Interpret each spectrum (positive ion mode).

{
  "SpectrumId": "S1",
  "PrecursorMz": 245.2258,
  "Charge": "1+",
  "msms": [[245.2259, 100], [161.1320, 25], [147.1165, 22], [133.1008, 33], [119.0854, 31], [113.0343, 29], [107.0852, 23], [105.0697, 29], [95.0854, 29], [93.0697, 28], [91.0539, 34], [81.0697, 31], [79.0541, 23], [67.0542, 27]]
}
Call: Small ions: 161.1320 C12H17+, 147.1165 C11H15+, 133.1008 C10H13+, 119.0854 C9H11+, 107.0852 C8H11+, 105.0697 C8H9+, 95.0854 C7H11+, 93.0697 C7H9+, 91.0539 C7H7+, 81.0697 C6H9+, 79.0541 C6H7+, 67.0542 C5H7+. Often a marker: 91.0539 (benzyl or tropylium); isomers are possible. RT 0.2 min.

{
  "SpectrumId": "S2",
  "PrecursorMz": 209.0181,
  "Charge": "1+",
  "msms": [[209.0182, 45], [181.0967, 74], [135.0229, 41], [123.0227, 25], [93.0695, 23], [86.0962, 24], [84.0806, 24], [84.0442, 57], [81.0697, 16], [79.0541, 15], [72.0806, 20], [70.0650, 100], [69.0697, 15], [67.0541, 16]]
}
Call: Small ions: 84.0442 C4H6NO+. Often a marker: 84.0442 (glutamate or glutamine fragment); isomers are possible. RT 0.4 min.

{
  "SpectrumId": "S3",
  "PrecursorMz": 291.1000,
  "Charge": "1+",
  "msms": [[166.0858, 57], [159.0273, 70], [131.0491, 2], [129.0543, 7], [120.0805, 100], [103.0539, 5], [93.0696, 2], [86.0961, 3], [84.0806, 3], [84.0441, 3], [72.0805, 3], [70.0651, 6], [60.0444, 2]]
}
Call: Small ions: 129.0543 C6H9O3+, 120.0805 C8H10N+, 103.0539 C8H7+, 70.0651 C4H8N+. Often a marker: 120.0805 (phenylalanine immonium); isomers are possible. RT 0.5 min.

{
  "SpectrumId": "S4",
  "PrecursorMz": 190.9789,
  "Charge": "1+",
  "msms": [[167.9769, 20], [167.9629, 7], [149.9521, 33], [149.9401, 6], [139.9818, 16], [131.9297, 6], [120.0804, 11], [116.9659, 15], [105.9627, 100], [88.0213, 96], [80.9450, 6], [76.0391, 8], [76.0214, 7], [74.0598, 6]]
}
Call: No confident match or formula. RT 0.6 min.

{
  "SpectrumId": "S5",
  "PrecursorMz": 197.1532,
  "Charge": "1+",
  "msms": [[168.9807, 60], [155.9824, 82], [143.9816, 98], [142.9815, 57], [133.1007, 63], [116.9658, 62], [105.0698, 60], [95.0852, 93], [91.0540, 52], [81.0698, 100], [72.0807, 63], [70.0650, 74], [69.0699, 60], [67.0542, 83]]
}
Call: Small ions: 95.0852 C7H11+, 81.0698 C6H9+, 69.0699 C5H9+, 67.0542 C5H7+. RT 1.3 min.

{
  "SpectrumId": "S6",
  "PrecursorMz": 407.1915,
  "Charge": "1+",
  "msms": [[407.1931, 15, "precursor"], [311.1905, 3], [226.1180, 29, "C10H16N3O3+"], [182.0799, 3], [155.0808, 31, "C7H11N2O2+"], [136.0753, 4], [127.0863, 50, "C6H11N2O+"], [120.0805, 5, "C8H10N+"], [110.0713, 4, "C5H8N3+"], [84.0803, 3], [84.0442, 6, "C4H6NO+"], [74.0599, 3], [72.0807, 10, "C4H10N+"], [70.0650, 100, "C4H8N+"]]
}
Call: Best ion formula, uncertain: C19H27N4O6+. Another ion of the same compound would help confirm this. Confidence 0.69. RT 1.5 min.

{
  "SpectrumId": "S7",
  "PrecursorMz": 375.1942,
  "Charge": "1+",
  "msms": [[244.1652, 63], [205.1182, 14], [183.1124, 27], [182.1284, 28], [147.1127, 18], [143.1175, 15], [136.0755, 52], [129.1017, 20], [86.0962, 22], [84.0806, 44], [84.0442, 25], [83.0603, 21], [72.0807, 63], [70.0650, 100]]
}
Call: Small ions: 147.1127 C6H15N2O2+, 143.1175 C7H15N2O+, 136.0755 C8H10NO+, 129.1017 C6H13N2O+, 86.0962 C5H12N+, 84.0806 C5H10N+, 84.0442 C4H6NO+, 83.0603 C4H7N2+, 72.0807 C4H10N+, 70.0650 C4H8N+. Often a marker: 136.0755 (tyrosine immonium), 86.0962 (leucine or isoleucine immonium), 84.0806 (lysine or pipecolate immonium); isomers are possible. RT 1.9 min.

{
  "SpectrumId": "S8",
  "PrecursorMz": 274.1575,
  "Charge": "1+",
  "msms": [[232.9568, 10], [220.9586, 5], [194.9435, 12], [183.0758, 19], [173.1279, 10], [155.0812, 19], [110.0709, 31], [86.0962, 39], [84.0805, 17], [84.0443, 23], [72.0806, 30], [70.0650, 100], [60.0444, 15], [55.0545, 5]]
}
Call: Small ions: 173.1279 C8H17N2O2+, 155.0812 C7H11N2O2+, 110.0709 C5H8N3+, 86.0962 C5H12N+, 84.0805 C5H10N+, 84.0443 C4H6NO+, 72.0806 C4H10N+, 70.0650 C4H8N+, 60.0444 C2H6NO+. Often a marker: 110.0709 (histidine immonium), 86.0962 (leucine or isoleucine immonium), 84.0805 (lysine or pipecolate immonium); isomers are possible. Candidate ion formulas, none certain: C12H24N3O2S+ (77% of fragment height). RT 2.0 min.

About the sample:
Source: Mus musculus
MS platform: Q Exactive
Sample metadata: time: 12 days; method: C8 reverse phase, positive ESI, Q Exactive Plus, ddMS2; material: stomach tissue; stomach position: right; health: uninfected
Data set: Mice GIMap Stomach Positive
